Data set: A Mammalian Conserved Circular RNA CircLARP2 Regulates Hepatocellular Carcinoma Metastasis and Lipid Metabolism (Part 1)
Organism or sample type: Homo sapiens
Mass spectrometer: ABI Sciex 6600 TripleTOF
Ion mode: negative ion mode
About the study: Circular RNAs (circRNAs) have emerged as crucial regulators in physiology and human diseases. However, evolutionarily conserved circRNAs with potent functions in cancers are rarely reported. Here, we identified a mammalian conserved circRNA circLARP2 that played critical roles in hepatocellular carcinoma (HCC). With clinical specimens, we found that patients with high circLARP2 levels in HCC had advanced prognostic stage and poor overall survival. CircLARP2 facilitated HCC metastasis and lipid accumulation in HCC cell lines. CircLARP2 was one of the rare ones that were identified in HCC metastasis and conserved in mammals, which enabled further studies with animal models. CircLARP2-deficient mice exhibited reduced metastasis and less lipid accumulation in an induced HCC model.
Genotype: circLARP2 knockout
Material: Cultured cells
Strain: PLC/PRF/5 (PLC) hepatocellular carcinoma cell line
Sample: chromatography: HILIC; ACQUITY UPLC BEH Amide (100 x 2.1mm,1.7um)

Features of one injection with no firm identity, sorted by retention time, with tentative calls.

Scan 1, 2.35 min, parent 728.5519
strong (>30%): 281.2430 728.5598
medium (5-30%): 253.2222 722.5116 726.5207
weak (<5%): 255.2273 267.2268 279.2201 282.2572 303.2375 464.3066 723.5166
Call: Likely formula C41H80NO7P ([M-H]-, ion C41H79NO7P-). This scan alone may not settle the call.

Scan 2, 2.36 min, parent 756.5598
strong (>30%): 281.2477 [C18H33O2-] 744.5494
medium (5-30%): 255.2296 745.5505
weak (<5%): 742.5417 [C41H77NO8P-]
Call: Ion formula probably C42H79NO8P-.

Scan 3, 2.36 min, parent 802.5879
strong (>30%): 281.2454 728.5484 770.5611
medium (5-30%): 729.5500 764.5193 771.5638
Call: Ion formula probably C44H85NO9P-. This scan alone may not settle the call. Some main peaks are unassigned, so the spectrum may be mixed.
